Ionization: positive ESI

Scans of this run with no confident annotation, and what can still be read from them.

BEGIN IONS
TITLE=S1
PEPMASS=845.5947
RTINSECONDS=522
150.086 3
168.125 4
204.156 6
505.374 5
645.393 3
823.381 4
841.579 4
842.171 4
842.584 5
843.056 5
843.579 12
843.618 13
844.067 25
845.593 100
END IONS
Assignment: Ion formula probably C44H86NaO13+. This scan alone may not settle the call.

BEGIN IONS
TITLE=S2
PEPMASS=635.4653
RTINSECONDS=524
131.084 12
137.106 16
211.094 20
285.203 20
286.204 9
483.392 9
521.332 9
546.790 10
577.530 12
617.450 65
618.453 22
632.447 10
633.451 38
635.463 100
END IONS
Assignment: Assigned ions: 617.450 C39H62NaO4+, 285.203 C14H30NaO4+, 211.094 C9H16NaO4+, 131.084 C10H11+. Ion formula probably C39H64NaO5+.

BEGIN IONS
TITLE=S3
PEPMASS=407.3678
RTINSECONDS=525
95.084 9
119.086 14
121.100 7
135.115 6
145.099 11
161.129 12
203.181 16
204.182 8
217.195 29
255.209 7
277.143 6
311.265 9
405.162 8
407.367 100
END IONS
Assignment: Composition C30H47+; not identified further. This scan alone may not settle the call.

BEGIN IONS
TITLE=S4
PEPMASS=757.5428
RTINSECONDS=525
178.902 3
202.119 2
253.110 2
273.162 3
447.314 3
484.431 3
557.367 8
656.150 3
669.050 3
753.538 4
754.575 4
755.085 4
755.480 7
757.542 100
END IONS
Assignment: Ion formula probably C40H78NaO11+. Another ion of the same compound would help confirm this.

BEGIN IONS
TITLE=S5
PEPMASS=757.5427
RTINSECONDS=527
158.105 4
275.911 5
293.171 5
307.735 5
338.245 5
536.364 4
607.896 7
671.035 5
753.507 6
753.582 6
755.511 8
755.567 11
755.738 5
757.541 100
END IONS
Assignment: Ion formula probably C40H78NaO11+. Another ion of the same compound would help confirm this.

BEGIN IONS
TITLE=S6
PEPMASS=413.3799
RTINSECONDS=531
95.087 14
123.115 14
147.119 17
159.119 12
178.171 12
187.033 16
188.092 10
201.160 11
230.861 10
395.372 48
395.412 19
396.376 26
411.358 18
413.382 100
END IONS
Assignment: No formula scored well. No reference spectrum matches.

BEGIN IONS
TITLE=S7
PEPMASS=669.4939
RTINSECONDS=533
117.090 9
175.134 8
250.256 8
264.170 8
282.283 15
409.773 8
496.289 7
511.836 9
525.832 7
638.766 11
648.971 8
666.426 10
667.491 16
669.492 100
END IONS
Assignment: Ion formula probably C35H71N2NaO6P+.

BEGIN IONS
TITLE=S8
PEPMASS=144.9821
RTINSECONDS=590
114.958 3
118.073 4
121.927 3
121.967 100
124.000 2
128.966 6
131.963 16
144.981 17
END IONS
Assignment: Reads as inorganic or metal-containing ion.

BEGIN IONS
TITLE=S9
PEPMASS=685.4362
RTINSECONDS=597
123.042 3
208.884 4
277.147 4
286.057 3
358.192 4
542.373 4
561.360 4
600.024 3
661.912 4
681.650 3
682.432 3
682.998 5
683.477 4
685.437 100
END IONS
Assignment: Composition C42H63NaO4P+; not identified further. Another ion of the same compound would help confirm this.

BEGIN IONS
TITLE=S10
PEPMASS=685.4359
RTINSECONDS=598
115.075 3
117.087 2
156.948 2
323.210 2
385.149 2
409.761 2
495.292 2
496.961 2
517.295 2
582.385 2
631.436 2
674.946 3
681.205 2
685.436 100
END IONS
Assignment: Composition C42H63NaO4P+; not identified further. Another ion of the same compound would help confirm this.

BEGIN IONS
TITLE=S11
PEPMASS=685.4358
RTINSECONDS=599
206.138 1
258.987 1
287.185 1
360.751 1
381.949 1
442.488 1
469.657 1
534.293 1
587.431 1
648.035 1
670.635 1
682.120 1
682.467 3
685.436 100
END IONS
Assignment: Composition C42H63NaO4P+; not identified further. Another ion of the same compound would help confirm this.

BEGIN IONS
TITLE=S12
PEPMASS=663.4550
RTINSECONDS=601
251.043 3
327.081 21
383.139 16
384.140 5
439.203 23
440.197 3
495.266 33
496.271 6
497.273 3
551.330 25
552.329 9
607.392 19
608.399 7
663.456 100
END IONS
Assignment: Mass differences fit C4H8 to 607.392. Fragments: 607.392 C38H56O4P+, 495.266 C30H40O4P+, 439.203 C26H32O4P+, 383.139 C22H24O4P+. [M+H]+ of C42H63O4P, probably Tris(2,4-di-tert-butylphenyl)phosphate, CC(C)(C)c1ccc(OP(=O)(Oc2ccc(C(C)(C)C)cc2C(C)(C)C)Oc2ccc(C(C)(C)C)cc2C(C)(C)C)c(C(C)(C)C)c1. Likely class: Organic phosphoric acids and derivatives.
Candidates for C42H63O4P [M+H]+, with the chance of each: Tris(2,4-di-tert-butylphenyl)phosphate, CC(C)(C)c1ccc(OP(=O)(Oc2ccc(C(C)(C)C)cc2C(C)(C)C)Oc2ccc(C(C)(C)C)cc2C(C)(C)C)c(C(C)(C)C)c1: 0.80; something else: 0.20

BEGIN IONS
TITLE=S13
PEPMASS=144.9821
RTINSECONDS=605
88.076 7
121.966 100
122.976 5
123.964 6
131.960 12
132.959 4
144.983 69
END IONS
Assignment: Reads as inorganic or metal-containing ion.

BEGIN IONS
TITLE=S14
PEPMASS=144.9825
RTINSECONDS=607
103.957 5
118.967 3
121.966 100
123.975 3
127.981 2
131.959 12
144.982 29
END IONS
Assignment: Reads as inorganic or metal-containing ion.

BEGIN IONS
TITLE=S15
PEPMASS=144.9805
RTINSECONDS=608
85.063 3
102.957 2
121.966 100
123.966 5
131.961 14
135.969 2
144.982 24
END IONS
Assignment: Reads as inorganic or metal-containing ion.
